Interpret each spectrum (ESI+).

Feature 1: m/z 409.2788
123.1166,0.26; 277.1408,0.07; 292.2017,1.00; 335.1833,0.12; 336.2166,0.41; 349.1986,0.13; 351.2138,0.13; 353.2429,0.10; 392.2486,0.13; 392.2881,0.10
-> Ranked ion formulas (unconfirmed): C21H37N4O4+, score 0.87. Under C21H37N4O4+: main product ions: 353.2429 C19H33N2O4+, 336.2166 C19H30NO4+, 292.2017 C16H26N3O2+, 123.1166 C9H15+. RT = 6.0 min

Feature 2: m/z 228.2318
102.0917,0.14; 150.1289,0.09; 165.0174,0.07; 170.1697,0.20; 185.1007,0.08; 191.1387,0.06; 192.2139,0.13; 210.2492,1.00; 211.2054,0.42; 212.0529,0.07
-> Neutral losses: NH3 to 211.2054. By mass alone: 102.0917 C5H12NO+. RT = 3.6 min

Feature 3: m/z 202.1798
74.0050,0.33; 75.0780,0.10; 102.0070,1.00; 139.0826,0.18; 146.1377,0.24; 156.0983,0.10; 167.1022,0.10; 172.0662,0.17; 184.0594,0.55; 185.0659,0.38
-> Tentative composition C11H24NO2+. This scan alone may not settle the call. Much of the strong signal is not assigned to this ion. RT = 3.7 min

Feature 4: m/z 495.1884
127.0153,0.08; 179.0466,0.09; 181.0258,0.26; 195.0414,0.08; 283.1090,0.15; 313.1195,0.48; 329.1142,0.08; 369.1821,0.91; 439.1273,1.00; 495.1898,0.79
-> Ranked ion formulas (unconfirmed): C21H37O9P2+, score 0.60. Top candidate: [M+H]+ of C21H36O9P2. Under C21H37O9P2+: peaks explained: 439.1273 C17H29O9P2+, 369.1821 C19H30O5P+, 329.1142 C15H22O6P+, 313.1195 C15H22O5P+, 283.1090 C14H20O4P+, 195.0414 C6H12O5P+, 181.0258 C5H10O5P+, 179.0466 C6H12O4P+, 127.0153 C2H8O4P+. Neutral losses: C4H8 to 439.1273. RT = 9.4 min

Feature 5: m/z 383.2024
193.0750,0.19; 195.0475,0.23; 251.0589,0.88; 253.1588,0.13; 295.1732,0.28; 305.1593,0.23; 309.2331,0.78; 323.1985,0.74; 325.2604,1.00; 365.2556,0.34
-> Tentative composition C18H32NaO7+. This scan alone may not settle the call. Much of the strong signal is not assigned to this ion. RT = 5.1 min

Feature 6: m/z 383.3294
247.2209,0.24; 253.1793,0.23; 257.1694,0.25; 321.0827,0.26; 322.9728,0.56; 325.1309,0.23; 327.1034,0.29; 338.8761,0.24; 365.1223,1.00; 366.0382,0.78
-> Unassigned. RT = 0.8 min

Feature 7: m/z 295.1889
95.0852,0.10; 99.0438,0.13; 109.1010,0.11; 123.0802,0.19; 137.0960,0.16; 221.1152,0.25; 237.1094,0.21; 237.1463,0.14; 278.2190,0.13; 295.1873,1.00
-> Tentative composition C17H27O4+. This scan alone may not settle the call. Estimated probability 0.79. RT = 4.6 min.
Fragment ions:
  m/z 295.1873 C17H27O4+ (precursor)
  m/z 137.0960 C9H13O+ (C8H14O3 lost)
  m/z 123.0802 C8H11O+ (C9H16O3 lost)
  m/z 109.1010 C8H13+ (C9H14O4 lost)
  m/z 99.0438 C5H7O2+ (C12H20O2 lost)
  m/z 95.0852 C7H11+

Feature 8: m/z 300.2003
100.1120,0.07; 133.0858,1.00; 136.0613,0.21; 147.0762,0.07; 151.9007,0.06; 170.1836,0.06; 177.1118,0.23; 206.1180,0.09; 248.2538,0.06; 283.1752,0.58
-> Composition C12H30NO7+; not identified further. Likely class: Organooxygen compounds. This scan alone may not settle the call. Estimated probability 0.98. RT = 3.0 min.
Fragment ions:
  m/z 283.1752 C12H27O7+ (NH3 lost)
  m/z 133.0858 C6H13O3+ (C6H17NO4 lost)

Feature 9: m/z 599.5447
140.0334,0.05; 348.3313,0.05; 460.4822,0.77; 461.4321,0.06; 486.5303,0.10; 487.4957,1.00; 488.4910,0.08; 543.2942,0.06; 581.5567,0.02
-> Tentative composition C35H67N8+. This scan alone may not settle the call. RT = 10.3 min

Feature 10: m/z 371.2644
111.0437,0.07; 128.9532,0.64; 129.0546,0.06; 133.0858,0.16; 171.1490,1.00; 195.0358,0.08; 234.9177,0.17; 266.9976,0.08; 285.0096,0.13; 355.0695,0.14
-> By mass alone: 171.1490 C9H19N2O+, 133.0858 C6H13O3+, 129.0546 C6H9O3+. Often a marker: 133.0858 (polyethylene glycol unit); isomers are possible. RT = 3.4 min

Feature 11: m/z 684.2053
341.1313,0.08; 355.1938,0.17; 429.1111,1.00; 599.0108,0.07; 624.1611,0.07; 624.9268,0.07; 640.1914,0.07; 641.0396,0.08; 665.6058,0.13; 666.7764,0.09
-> Ranked ion formulas (unconfirmed): C37H34NO12+, score 0.20. RT = 0.9 min

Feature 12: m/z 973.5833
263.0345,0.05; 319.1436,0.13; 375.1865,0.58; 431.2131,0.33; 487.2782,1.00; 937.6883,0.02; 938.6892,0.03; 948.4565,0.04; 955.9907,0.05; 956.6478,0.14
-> Tentative composition C58H87O8P2+. This scan alone may not settle the call. RT = 3.0 min

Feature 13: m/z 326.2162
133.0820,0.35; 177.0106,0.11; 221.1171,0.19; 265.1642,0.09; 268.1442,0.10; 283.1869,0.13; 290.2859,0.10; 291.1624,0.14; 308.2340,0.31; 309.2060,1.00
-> Composition C14H32NO7+; not identified further. This scan alone may not settle the call. Much of the strong signal is not assigned to this ion. RT = 4.1 min

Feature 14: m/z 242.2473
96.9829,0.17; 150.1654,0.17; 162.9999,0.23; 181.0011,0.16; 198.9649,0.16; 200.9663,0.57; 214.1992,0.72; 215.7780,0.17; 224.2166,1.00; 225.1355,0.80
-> Tentative composition C15H32NO+. This scan alone may not settle the call. Much of the strong signal is not assigned to this ion. RT = 2.1 min

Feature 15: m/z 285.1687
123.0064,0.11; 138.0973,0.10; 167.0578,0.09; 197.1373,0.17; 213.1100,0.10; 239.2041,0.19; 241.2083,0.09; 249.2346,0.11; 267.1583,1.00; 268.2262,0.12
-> Tentatively Dihydroartemisinin, CC1CCC2C(C)C(O)OC3OC4(C)CCC1C32OO4 (C15H24O5, [M+H]+). Estimated probability 0.56. RT = 4.9 min.
Fragment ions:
  m/z 267.1583 C15H23O4+ (H2O lost)
Possible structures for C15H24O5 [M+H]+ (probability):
  Dihydroartemisinin, CC1CCC2C(C)C(O)OC3OC4(C)CCC1C32OO4 0.56
  CC1CCC2C(CO)COC3OC4(C)CCC1C32OO4 0.12
  CC1CCC2C(C)C(O)OC3OCC4(C)CC1C32OO4 0.09
  none of these 0.23

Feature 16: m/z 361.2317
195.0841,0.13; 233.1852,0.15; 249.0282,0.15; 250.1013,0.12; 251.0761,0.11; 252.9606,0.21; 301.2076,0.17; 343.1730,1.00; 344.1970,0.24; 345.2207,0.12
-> No confident match or formula. RT = 4.7 min

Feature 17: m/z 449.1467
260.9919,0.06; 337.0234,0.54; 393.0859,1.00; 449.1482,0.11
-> Tentative composition C19H31O8P2+. This scan alone may not settle the call. Estimated probability 0.71. RT = 3.0 min.
Fragment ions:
  m/z 449.1482 C19H31O8P2+ (precursor)
  m/z 393.0859 C15H23O8P2+ (C4H8 lost)
  m/z 337.0234 C11H15O8P2+ (C8H16 lost)
  m/z 260.9919 C5H11O8P2+ (C14H20 lost)
Possible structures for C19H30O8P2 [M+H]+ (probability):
  CC(C)(C)c1ccc(OP2(=O)OCC3(COP(=O)(O)OC3)CO2)c(C(C)(C)C)c1 0.32
  none of these 0.68

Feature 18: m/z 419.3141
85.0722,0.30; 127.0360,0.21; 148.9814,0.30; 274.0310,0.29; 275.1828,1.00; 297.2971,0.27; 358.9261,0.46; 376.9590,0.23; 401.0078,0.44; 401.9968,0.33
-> Tentative composition C26H43O4+. This scan alone may not settle the call. Much of the strong signal is not assigned to this ion. RT = 1.6 min

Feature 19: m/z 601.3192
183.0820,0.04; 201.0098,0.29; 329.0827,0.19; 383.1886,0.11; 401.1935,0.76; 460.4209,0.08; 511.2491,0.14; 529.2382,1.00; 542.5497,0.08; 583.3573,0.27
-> Composition C30H49O12+; not identified further. This scan alone may not settle the call. Much of the strong signal is not assigned to this ion. RT = 9.0 min

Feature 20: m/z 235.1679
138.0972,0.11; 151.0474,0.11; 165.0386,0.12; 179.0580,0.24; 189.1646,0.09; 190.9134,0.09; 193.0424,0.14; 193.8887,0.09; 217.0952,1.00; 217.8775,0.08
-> Tentative composition C15H23O2+. Much of the strong signal is not assigned to this ion. RT = 0.1 min

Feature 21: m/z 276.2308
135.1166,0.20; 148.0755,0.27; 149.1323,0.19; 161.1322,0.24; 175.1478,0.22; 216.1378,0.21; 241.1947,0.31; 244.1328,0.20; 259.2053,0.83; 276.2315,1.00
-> A weak lead: FA 18:4 amide, C18H29NO, [M+H]+. Estimated probability 0.79. RT = 10.2 min.
Fragment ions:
  m/z 276.2315 C18H30NO+ (precursor)
  m/z 259.2053 C18H27O+ (NH3 lost)
  m/z 241.1947 C18H25+ (H2O + NH3 lost)
  m/z 175.1478 C13H19+ (C5H11NO lost)
  m/z 161.1322 C12H17+ (C6H13NO lost)
  m/z 149.1323 C11H17+ (C7H13NO lost)
  m/z 148.0755 C9H10NO+ (C9H20 lost)
  m/z 135.1166 C10H15+ (C8H15NO lost)

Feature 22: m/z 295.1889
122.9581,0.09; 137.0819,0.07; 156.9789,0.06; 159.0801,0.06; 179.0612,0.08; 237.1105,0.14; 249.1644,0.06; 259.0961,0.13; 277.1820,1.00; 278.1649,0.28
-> Tentative composition C17H27O4+. RT = 6.0 min

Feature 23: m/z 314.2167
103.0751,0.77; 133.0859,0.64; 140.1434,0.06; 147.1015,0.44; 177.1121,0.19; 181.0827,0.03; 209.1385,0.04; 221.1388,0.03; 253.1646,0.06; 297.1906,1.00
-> Tentatively hexaethylene glycol monomethyl ether, COCCOCCOCCOCCOCCOCCO (C13H28O7, [M+NH4]+). Estimated probability 0.67. RT = 3.8 min.
Fragment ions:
  m/z 297.1906 C13H29O7+ (NH3 lost)
  m/z 253.1646 C11H25O6+ (C2H7NO lost)
  m/z 209.1385 C9H21O5+ (C4H11NO2 lost)
  m/z 147.1015 C7H15O3+ (C6H17NO4 lost)
  m/z 133.0859 C6H13O3+ (C7H19NO4 lost)
  m/z 103.0751 C5H11O2+
Possible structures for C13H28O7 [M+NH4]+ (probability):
  hexaethylene glycol monomethyl ether, COCCOCCOCCOCCOCCOCCO 0.67
  none of these 0.33

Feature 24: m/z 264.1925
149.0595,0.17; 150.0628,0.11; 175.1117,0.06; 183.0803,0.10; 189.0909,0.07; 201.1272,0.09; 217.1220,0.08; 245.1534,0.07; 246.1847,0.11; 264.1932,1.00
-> Unassigned. RT = 6.7 min

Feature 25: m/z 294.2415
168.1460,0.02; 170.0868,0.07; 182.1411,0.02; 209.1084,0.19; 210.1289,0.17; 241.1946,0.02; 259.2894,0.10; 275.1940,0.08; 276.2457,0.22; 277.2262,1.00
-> Composition C18H32NO2+; not identified further. Another ion of the same compound would help confirm this. Much of the strong signal is not assigned to this ion. RT = 7.9 min

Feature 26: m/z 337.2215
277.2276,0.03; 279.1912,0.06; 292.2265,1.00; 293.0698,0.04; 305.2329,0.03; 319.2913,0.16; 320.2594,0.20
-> Ranked ion formulas (unconfirmed): C17H29N4O3+, score 0.11. RT = 5.6 min

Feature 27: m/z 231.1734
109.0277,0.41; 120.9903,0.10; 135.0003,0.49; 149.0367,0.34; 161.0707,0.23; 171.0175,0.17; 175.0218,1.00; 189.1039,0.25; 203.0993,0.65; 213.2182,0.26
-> Composition C16H23O+; not identified further. This scan alone may not settle the call. Much of the strong signal is not assigned to this ion. RT = 9.6 min

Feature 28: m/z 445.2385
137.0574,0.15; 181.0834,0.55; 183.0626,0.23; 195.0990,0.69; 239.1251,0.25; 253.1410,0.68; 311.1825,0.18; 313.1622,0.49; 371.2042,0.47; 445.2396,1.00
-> Tentative composition C20H38NaO9+. Estimated probability 0.69. RT = 4.2 min.
Fragment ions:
  m/z 445.2396 C20H38NaO9+ (precursor)
  m/z 371.2042 C17H32NaO7+ (C3H6O2 lost)
  m/z 313.1622 C14H26NaO6+ (C6H12O3 lost)
  m/z 311.1825 C15H28NaO5+ (C5H10O4 lost)
  m/z 253.1410 C12H22NaO4+ (C8H16O5 lost)
  m/z 239.1251 C11H20NaO4+
  m/z 195.0990 C9H16NaO3+
  m/z 183.0626 C7H12NaO4+
  m/z 181.0834 C8H14NaO3+
  m/z 137.0574 C6H10NaO2+

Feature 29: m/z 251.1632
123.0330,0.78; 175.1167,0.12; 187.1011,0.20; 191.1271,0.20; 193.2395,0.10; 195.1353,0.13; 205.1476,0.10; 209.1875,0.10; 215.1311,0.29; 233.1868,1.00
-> Composition C15H23O3+; not identified further. This scan alone may not settle the call. Much of the strong signal is not assigned to this ion. RT = 6.7 min

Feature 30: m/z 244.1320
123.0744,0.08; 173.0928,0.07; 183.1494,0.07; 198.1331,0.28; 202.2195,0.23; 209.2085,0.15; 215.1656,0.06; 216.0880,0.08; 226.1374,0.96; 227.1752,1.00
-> Tentative composition C15H18NO2+. This scan alone may not settle the call. Much of the strong signal is not assigned to this ion. RT = 6.9 min

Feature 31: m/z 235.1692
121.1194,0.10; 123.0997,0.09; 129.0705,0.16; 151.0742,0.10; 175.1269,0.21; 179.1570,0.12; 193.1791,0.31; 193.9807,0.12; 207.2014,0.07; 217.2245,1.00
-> Tentative composition C15H23O2+. This scan alone may not settle the call. Much of the strong signal is not assigned to this ion. RT = 1.2 min

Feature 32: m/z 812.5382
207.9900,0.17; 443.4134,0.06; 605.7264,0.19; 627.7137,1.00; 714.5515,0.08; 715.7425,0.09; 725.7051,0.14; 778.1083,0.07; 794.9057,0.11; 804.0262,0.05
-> Tentative composition C44H79NO10P+. This scan alone may not settle the call. Much of the strong signal is not assigned to this ion. RT = 0.8 min

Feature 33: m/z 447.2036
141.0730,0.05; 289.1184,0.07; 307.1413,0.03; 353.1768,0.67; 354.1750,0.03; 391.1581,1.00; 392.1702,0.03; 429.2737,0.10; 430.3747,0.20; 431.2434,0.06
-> Ranked ion formulas (unconfirmed): C22H31N4O4S+, score 0.23. RT = 10.3 min

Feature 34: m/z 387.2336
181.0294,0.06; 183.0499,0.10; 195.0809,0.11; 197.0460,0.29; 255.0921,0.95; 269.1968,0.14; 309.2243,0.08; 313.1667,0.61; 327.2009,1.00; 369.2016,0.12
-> Tentative composition C18H36NaO7+. This scan alone may not settle the call. Much of the strong signal is not assigned to this ion. RT = 5.0 min

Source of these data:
Sample origin: Homo sapiens
Instrument: LTQ Orbitrap Velos
Material: Calu-3 2B4 cells
Method: lipidomics, positive mode
Treatment: MERS-CoV delta16 mutant infection
Time: 18 hours
Data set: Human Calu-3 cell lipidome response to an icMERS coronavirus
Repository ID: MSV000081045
